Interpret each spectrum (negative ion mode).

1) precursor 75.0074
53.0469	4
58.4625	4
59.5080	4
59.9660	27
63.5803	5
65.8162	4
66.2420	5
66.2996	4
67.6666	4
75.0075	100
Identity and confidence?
Reads as inorganic or metal-containing ion. A better scan would help confirm this. (p = 0.78). It comes off at 5.8 min. Collision energy 35.

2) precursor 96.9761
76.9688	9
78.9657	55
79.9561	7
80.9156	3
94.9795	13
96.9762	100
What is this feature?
Reads as inorganic or metal-containing ion. (p = 0.80) The spectrum may be mixed. It comes off at 5.8 min. Collision energy 35.

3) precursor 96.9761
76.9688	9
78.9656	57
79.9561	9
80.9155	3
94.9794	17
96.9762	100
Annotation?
Reads as inorganic or metal-containing ion. (p = 0.80) The spectrum may be mixed. It comes off at 5.0 min. Collision energy 35.

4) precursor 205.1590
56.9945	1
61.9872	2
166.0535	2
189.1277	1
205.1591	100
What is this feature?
Tentative composition C14H21O-. It comes off at 5.9 min. Collision energy 35.

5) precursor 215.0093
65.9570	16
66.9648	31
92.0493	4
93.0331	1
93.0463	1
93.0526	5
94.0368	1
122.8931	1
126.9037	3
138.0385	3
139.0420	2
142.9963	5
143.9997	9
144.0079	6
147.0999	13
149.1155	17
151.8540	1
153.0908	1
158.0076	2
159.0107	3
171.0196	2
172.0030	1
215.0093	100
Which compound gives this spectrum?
Tentative composition C10H3N2O4-. The call may need more than this one scan. The spectrum may be mixed. It comes off at 5.4 min. Collision energy 35.

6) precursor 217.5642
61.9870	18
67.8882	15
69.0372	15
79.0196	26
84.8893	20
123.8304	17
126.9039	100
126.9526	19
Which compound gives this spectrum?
Reads as inorganic or metal-containing ion. (p = 0.65). It comes off at 5.2 min. Collision energy 35.

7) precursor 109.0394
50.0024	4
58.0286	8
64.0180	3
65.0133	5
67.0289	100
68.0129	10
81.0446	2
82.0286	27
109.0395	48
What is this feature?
Neutral losses: HCN to 82.0286, C2H2O to 67.0289. It comes off at 6.0 min. Collision energy 35.

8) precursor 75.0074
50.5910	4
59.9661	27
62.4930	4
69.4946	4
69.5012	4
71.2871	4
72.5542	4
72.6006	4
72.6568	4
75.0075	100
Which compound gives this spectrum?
Reads as inorganic or metal-containing ion. A better scan would help confirm this. (p = 0.78). It comes off at 6.0 min. Collision energy 35.

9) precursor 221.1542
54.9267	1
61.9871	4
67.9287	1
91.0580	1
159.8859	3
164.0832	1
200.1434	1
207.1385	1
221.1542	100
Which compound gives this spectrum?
The ion is C14H21O2-. Possibly formed in the source. It comes off at 5.4 min. Collision energy 35.

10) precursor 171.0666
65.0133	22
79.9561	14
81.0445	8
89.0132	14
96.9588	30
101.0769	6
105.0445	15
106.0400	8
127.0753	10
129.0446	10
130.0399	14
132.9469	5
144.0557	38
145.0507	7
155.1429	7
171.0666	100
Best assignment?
Tentative composition C9H7N4-. The call may need more than this one scan. The spectrum may be mixed. It comes off at 5.8 min. Collision energy 35.

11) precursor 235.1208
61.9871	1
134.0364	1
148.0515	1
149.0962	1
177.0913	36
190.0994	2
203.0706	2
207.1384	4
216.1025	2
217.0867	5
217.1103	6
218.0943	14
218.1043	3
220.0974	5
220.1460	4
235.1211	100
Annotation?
Neutral losses: NH3 to 218.0943, H2O to 217.1103. It comes off at 6.1 min. Collision energy 35.

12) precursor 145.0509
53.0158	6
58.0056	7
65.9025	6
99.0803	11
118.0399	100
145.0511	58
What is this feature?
Tentative composition C6H9O4-. Much of the strong signal is not assigned to this ion. It comes off at 5.8 min. Collision energy 35.

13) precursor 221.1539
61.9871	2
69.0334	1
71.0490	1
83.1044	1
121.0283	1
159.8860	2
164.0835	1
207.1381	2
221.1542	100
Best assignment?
Tentative composition C14H21O2-. A better scan would help confirm this. It comes off at 5.9 min. Collision energy 35.

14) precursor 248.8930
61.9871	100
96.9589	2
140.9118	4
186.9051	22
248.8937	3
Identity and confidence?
Reads as inorganic or metal-containing ion. (p = 0.80). It comes off at 5.3 min. Collision energy 35.

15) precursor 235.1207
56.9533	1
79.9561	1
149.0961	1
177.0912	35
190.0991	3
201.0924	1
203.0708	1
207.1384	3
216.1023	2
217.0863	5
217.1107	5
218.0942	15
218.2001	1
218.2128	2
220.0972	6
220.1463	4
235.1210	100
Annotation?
Neutral losses: NH3 to 218.0942, H2O to 217.1107. It comes off at 5.4 min. Collision energy 35.

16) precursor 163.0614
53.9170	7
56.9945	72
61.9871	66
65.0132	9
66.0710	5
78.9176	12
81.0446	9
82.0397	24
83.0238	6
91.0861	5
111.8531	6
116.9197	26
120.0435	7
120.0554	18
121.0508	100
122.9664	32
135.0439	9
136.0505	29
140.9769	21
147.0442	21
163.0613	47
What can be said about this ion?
Neutral losses: HCN to 136.0505, C2H2O to 121.0508, HNCO to 120.0554. It comes off at 6.0 min. Collision energy 35.

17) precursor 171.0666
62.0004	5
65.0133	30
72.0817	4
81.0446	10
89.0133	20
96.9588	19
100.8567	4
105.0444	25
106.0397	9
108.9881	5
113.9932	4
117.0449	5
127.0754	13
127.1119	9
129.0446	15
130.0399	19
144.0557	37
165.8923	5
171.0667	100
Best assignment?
Neutral losses: HCN to 144.0557. The spectrum may be mixed. It comes off at 5.2 min. Collision energy 35.

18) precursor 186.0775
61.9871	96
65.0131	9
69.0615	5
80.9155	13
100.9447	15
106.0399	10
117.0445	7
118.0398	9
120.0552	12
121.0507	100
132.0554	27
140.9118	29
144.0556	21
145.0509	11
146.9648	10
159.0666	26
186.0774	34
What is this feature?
The ion is C9H8N5-. A better scan would help confirm this. It comes off at 5.8 min. Collision energy 35.

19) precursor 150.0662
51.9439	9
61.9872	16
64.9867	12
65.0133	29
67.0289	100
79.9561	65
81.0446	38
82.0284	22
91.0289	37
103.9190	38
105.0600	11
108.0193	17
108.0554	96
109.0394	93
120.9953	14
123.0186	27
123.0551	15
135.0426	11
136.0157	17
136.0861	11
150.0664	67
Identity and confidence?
Neutral losses: HCN to 123.0551, C2H2O to 108.0554, C3H6 to 108.0193. It comes off at 5.5 min. Collision energy 35.

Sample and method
Acquired on: Q Exactive
Method: HILIC negative mode DDA
Treatment: 13C7,15N-labelled homarine
Setting: Puget Sound seawater, 8 m depth, summer
Dose: 90 nM
Material: marine particulate matter on filter
Latitude and longitude as deposited: 48.15 N, 123.01 W
Time: 12 hours
Data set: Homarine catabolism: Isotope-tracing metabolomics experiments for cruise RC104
